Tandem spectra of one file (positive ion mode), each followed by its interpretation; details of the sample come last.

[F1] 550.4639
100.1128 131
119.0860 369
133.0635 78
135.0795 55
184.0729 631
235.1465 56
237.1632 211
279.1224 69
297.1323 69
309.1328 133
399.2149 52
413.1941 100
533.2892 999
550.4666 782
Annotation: Fragments with one fitting formula: 119.0860 C9H11+, 100.1128 C6H14N+. RT 105 s.

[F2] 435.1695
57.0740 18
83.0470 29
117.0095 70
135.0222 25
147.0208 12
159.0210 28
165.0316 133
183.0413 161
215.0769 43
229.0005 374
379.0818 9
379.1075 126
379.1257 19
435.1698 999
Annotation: C19H33O7P2+; most likely C19H32O7P2 as [M+H]+. No structure assigned. RT 106 s.

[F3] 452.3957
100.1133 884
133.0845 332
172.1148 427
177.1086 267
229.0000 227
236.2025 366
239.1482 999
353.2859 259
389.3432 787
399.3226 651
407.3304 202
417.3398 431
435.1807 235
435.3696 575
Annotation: Tentative composition C24H54NO6+. RT 106 s.

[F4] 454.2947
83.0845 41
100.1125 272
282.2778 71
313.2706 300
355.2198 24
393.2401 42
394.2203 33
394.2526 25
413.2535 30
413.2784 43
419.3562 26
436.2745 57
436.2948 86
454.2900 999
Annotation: Tentative composition C21H45NO7P+. RT 106 s.

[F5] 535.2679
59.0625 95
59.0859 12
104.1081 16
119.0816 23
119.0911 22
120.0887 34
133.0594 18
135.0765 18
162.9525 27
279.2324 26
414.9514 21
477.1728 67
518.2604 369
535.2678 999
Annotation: Tentative composition C30H40NaO7+. This scan alone may not settle the call. RT 107 s.

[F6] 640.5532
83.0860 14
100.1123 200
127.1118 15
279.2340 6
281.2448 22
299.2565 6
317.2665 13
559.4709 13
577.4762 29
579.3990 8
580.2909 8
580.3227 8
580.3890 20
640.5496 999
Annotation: Fragments with one fitting formula: 100.1123 C6H14N+, 83.0860 C6H11+. RT 107 s.

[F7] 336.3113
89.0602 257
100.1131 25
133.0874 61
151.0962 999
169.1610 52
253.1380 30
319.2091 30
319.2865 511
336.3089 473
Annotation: Likely Triethylene Glycol Monododecyl Ether, CCCCCCCCCCCCOCCOCCOCCO or a close isomer (C18H38O4, [M+NH4]+). Likely class: Organooxygen compounds. RT 109 s.
Ranked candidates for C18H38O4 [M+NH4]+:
  Triethylene Glycol Monododecyl Ether, CCCCCCCCCCCCOCCOCCOCCO (0.80)
  2-[2-[2-(10-methylundecoxy)ethoxy]ethoxy]ethanol, CC(C)CCCCCCCCCOCCOCCOCCO (0.03)
  none of these (0.17)
Fragment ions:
  m/z 151.0962 C6H15O4+ loss of C12H27N
  m/z 319.2865 C18H39O4+ loss of NH3
  m/z 336.3089 precursor

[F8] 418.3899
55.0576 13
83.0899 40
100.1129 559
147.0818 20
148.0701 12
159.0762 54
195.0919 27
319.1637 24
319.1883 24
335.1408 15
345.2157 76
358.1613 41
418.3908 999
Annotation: Tentative formulas, best first: C24H52NO4+ 0.12. Fragments with one fitting formula: 159.0762 C6H11N2O3+, 100.1129 C6H14N+. RT 109 s.

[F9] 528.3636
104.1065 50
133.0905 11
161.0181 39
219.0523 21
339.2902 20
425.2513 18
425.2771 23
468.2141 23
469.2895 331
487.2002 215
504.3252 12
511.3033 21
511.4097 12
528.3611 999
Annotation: Precursor loses C3H9N to 469.2895. Fragments with one fitting formula: 104.1065 C5H14NO+. RT 109 s.

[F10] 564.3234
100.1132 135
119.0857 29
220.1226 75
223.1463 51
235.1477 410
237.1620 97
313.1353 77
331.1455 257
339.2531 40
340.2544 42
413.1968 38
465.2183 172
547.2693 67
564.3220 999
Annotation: Fragments with one fitting formula: 119.0857 C9H11+, 100.1132 C6H14N+. RT 110 s.

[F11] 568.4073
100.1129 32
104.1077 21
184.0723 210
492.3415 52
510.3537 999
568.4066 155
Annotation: No confident match or formula. RT 110 s.

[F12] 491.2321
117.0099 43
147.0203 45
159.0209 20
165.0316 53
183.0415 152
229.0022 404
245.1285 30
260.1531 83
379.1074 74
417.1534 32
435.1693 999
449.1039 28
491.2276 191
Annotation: Tentative composition C23H41O7P2+. RT 112 s.
Fragment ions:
  m/z 147.0203 C5H8O3P+
  m/z 165.0316 C5H10O4P+
  m/z 229.0022 C5H11O6P2+
  m/z 379.1074 C15H25O7P2+ loss of C8H16
  m/z 435.1693 C19H33O7P2+ loss of C4H8
  m/z 491.2276 precursor

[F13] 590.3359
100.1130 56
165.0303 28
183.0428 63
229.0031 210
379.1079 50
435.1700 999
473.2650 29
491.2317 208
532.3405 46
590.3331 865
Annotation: Tentative formulas, best first: C29H54NO7P2+ 0.19. Fragments with one fitting formula: 100.1130 C6H14N+. RT 113 s.

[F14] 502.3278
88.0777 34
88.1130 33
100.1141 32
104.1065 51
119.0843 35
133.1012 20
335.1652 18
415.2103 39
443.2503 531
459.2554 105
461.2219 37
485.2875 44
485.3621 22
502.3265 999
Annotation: Tentative composition C24H50NNaO6P+. This scan alone may not settle the call. RT 114 s.

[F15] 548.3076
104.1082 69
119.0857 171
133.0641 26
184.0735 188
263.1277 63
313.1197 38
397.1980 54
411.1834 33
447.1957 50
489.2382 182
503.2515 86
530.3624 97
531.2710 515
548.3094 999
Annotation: Precursor loses C2H7N to 503.2515. Fragments with one fitting formula: 119.0857 C9H11+, 104.1082 C5H14NO+. RT 115 s.

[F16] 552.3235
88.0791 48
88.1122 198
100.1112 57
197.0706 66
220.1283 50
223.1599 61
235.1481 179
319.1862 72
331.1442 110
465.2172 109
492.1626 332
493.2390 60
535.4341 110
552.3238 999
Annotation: Fragments with one fitting formula: 100.1112 C6H14N+, 88.1122 C5H14N+. RT 115 s.

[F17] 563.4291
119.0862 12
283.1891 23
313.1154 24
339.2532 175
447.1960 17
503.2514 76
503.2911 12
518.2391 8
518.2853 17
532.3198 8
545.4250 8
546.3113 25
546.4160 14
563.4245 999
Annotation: Tentative composition C32H60NaO6+. This ion alone may not settle the call. RT 115 s.
Fragment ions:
  m/z 119.0862 C9H11+
  m/z 563.4245 precursor

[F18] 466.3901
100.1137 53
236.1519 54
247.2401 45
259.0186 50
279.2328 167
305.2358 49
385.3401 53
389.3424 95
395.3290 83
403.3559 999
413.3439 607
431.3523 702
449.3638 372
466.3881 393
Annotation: Tentatively the lipid FA 28:4;O2 (C28H48O4, [M+NH4]+). RT 116 s.
Fragment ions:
  m/z 279.2328 C18H31O2+ loss of C10H21NO2
  m/z 389.3424 C26H45O2+ loss of C2H7NO2
  m/z 395.3290 C28H43O+ loss of H9NO3
  m/z 403.3559 C27H47O2+ loss of CH5NO2
  m/z 413.3439 C28H45O2+ loss of 2 H2O + NH3
  m/z 431.3523 C28H47O3+ loss of H2O + NH3
  m/z 449.3638 C28H49O4+ loss of NH3
  m/z 466.3881 precursor

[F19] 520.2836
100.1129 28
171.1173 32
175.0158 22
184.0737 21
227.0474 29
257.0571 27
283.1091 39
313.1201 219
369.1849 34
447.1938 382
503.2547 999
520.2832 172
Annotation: Tentative formulas, best first: C27H42N3O5S+ 0.41. RT 120 s.

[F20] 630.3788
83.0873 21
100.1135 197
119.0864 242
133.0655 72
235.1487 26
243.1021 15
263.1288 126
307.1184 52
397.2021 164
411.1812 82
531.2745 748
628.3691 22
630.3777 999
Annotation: Tentative formulas, best first: C39H52NO6+ 0.14. Fragments with one fitting formula: 119.0864 C9H11+. RT 121 s.

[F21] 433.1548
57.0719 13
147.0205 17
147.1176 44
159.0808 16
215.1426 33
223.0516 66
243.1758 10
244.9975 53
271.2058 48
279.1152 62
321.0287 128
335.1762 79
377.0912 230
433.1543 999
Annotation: Tentative composition C24H27NaO4P+. This ion alone may not settle the call. RT 121 s.
Fragment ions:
  m/z 147.1176 C11H15+
  m/z 159.0808 C11H11O+
  m/z 215.1426 C15H19O+
  m/z 243.1758 C17H23O+ loss of C7H4NaO3P
  m/z 244.9975 C10H7NaO4P+ loss of C14H20
  m/z 321.0287 C16H11NaO4P+ loss of C8H16
  m/z 377.0912 C20H19NaO4P+ loss of C4H8
  m/z 433.1543 precursor

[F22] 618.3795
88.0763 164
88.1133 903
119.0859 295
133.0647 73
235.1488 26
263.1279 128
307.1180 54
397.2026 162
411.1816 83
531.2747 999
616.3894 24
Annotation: Fragments with one fitting formula: 119.0859 C9H11+, 88.0763 C4H10NO+. RT 123 s.

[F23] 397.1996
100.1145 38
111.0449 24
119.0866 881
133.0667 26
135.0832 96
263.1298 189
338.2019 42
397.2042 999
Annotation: Ion formula C24H29O5+; adduct and structure open. RT 124 s.
Ranked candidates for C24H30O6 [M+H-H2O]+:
  Dimethyldibenzylidene sorbitol, Cc1ccc(C2OC3COC(c4ccc(C)c(C)c4)OC3C(C(O)CO)O2)cc1C (0.21)
  Cc1ccc(C)c(C2OC3COC(c4cc(C)ccc4C)OC3C(C(O)CO)O2)c1 (0.04)
  none of these (0.75)
Fragment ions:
  m/z 119.0866 C9H11+
  m/z 263.1298 C15H19O4+ loss of C9H10O
  m/z 397.2042 precursor

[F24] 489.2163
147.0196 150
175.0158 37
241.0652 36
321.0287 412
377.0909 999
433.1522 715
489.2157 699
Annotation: Tentative composition C23H39O7P2+. This ion alone may not settle the call. RT 124 s.
Fragment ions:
  m/z 321.0287 C11H15O7P2+ loss of C12H24
  m/z 377.0909 C15H23O7P2+ loss of C8H16
  m/z 433.1522 C19H31O7P2+ loss of C4H8
  m/z 489.2157 precursor

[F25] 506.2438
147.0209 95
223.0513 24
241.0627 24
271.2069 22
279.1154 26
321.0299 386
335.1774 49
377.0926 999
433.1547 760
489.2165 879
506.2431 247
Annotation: C23H42NO7P2+; most likely C23H38O7P2 as [M+NH4]+. No structure assigned. RT 125 s.
Ranked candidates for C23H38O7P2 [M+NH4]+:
  CC(C)(C)c1cc(C(C)(C)C)c(OP2OCC3(CO2)COP(=O)(O)OC3)c(C(C)(C)C)c1 (in silico) (0.18)
  none of these (0.82)
Fragment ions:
  m/z 147.0209 C5H8O3P+
  m/z 321.0299 C11H15O7P2+ loss of C12H27N
  m/z 335.1774 C19H28O3P+ loss of C4H14NO4P
  m/z 377.0926 C15H23O7P2+ loss of C8H19N
  m/z 433.1547 C19H31O7P2+ loss of C4H11N
  m/z 489.2165 C23H39O7P2+ loss of NH3
  m/z 506.2431 precursor

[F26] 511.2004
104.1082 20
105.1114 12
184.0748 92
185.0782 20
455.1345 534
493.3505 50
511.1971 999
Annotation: C23H38NaO7P2+; most likely C23H38O7P2 as [M+Na]+. No structure assigned. This ion alone may not settle the call. RT 125 s.
Fragment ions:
  m/z 455.1345 C19H30NaO7P2+ loss of C4H8
  m/z 511.1971 precursor

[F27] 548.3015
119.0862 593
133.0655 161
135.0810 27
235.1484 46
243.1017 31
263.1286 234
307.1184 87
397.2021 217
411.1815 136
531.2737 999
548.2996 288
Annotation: C33H42NO6+; most likely C33H38O6 as [M+NH4]+. No structure assigned. RT 125 s.
Fragment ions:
  m/z 119.0862 C9H11+
  m/z 133.0655 C9H9O+
  m/z 235.1484 C18H19+
  m/z 263.1286 C15H19O4+
  m/z 307.1184 C16H19O6+
  m/z 397.2021 C24H29O5+ loss of C9H13NO
  m/z 411.1815 C24H27O6+ loss of C9H15N
  m/z 531.2737 C33H39O6+ loss of NH3
  m/z 548.2996 precursor

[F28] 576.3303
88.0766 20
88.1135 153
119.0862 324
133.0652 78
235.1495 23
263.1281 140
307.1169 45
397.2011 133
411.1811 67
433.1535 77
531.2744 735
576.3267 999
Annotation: Tentative formulas, best first: C35H46NO6+ 0.09. Precursor loses C2H7N to 531.2744. Fragments with one fitting formula: 119.0862 C9H11+. RT 125 s.

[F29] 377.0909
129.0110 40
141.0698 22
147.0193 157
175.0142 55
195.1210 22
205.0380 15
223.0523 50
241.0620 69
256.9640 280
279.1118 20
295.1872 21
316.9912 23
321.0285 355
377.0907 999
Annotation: Reads as iron adduct ion (FeC17H23NO5+). RT 126 s.

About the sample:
Organism: Homo sapiens
Study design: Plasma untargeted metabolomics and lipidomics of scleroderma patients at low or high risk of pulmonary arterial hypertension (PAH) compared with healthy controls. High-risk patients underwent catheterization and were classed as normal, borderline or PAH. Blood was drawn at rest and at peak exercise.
Sample metadata: clinical group: scleroderma, low risk of PAH; treatment: peak exercise; method: reversed-phase LC-MS, positive mode, QTOF; material: plasma
Project: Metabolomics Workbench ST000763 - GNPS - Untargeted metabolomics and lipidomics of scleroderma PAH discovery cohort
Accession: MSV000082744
